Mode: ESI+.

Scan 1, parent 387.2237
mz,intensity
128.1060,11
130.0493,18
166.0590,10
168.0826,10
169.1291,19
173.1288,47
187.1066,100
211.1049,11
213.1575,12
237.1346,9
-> Small ions: 130.0493 C5H8NO3+. tR 77 s.

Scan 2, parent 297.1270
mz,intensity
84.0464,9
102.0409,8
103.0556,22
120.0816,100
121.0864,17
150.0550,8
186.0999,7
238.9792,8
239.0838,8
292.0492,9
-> Best ion formula, uncertain: C14H21N2O3S+. A better scan would help confirm this. tR 133 s.

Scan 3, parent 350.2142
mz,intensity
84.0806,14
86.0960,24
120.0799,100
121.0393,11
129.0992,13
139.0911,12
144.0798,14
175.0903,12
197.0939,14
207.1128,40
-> Small ions: 144.0798 C10H10N+, 120.0799 C8H10N+, 86.0960 C5H12N+, 84.0806 C5H10N+. Commonly read as 120.0799 (phenylalanine immonium), 86.0960 (leucine or isoleucine immonium), though other structures fit. tR 155 s.

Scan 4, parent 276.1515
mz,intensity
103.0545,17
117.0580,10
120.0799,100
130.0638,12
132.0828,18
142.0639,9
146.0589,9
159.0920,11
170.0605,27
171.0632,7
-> Small ions: 142.0639 C10H8N+, 120.0799 C8H10N+, 103.0545 C8H7+. Commonly read as 120.0799 (phenylalanine immonium), though other structures fit. tR 159 s.

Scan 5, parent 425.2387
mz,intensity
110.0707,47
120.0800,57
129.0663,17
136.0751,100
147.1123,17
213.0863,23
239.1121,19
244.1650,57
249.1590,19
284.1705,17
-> Best ion formula, uncertain: C20H33N4O6+. tR 168 s.
Fragment ions: 110.0707: C5H8N3+ | 120.0800: C8H10N+ | 129.0663: C5H9N2O2+ | 136.0751: C8H10NO+ | 147.1123: C6H15N2O2+ | 213.0863: C9H13N2O4+ | 239.1121: C10H15N4O3+ | 244.1650: C11H22N3O3+ | 249.1590: C14H21N2O2+ | 284.1705: C14H24N2O4+•

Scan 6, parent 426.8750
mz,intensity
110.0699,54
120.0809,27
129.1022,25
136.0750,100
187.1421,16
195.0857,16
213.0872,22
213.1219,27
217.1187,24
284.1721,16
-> Small ions: 129.1022 C6H13N2O+, 120.0809 C8H10N+. Commonly read as 120.0809 (phenylalanine immonium), though other structures fit. tR 169 s.

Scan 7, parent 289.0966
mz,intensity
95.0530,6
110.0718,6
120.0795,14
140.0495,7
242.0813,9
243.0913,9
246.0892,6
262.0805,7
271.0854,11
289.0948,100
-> Likely formula C18H12N2O2 ([M+H]+, ion C18H13N2O2+). tR 170 s.

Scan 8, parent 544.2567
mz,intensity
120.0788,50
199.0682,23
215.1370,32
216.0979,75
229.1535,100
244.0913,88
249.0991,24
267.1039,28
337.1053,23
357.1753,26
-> No annotation. tR 171 s.

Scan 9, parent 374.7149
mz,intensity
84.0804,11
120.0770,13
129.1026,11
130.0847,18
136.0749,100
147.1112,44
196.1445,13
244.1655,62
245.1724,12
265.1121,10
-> Small ions: 129.1026 C6H13N2O+, 84.0804 C5H10N+. tR 171 s.

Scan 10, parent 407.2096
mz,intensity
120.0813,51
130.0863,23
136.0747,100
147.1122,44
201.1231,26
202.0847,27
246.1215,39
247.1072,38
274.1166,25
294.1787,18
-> Small ions: 147.1122 C6H15N2O2+, 130.0863 C6H12NO2+, 120.0813 C8H10N+. Commonly read as 120.0813 (phenylalanine immonium), though other structures fit. tR 172 s.

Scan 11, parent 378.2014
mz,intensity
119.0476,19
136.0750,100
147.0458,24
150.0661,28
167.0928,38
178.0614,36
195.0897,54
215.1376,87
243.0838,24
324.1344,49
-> Likely formula C19H27N3O5 ([M+H]+, ion C19H28N3O5+). tR 173 s.
Possible structures for C19H27N3O5 [M+H]+ (probability): Tyr-Pro-Val, CC(C)C(NC(=O)C1CCCN1C(=O)C(N)Cc1ccc(O)cc1)C(=O)O: 40% | not listed: 60%
Fragment ions: 119.0476: C6H5N3+• | 136.0750: C8H10NO+ | 150.0661: C7H8N3O+ | 167.0928: C9H13NO2+• | 178.0614: C8H8N3O2+ | 215.1376: C10H19N2O3+ | 243.0838: C9H13N3O5+•

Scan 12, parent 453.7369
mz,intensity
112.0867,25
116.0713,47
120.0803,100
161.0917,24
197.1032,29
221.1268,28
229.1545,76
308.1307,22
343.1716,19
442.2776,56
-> Small ions: 120.0803 C8H10N+. Commonly read as 120.0803 (phenylalanine immonium), though other structures fit. tR 174 s.

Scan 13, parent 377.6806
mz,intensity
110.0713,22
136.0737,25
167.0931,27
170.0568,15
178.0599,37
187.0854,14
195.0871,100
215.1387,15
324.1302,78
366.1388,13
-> Unassigned. tR 174 s.

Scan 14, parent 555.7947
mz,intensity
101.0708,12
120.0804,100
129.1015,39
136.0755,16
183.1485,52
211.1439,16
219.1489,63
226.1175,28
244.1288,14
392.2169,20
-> Small ions: 136.0755 C8H10NO+, 120.0804 C8H10N+, 101.0708 C4H9N2O+. Commonly read as 136.0755 (tyrosine immonium), 120.0804 (phenylalanine immonium), though other structures fit. tR 183 s.

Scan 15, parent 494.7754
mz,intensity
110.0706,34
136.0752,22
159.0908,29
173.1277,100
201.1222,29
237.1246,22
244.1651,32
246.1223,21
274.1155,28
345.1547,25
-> Small ions: 159.0908 C10H11N2+, 110.0706 C5H8N3+. Commonly read as 159.0908 (tryptophan immonium), 110.0706 (histidine immonium), though other structures fit. tR 189 s.

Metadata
Organism or sample type: Mus musculus
MS platform: impact
Material: caecum tissue
Extract: methanol-water (1:1)
Method: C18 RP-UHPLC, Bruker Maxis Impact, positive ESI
Health: healthy
Study: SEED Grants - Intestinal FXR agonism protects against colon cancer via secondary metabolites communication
Keywords: SEED Grants, Mouse, GNPS, Metabolomics
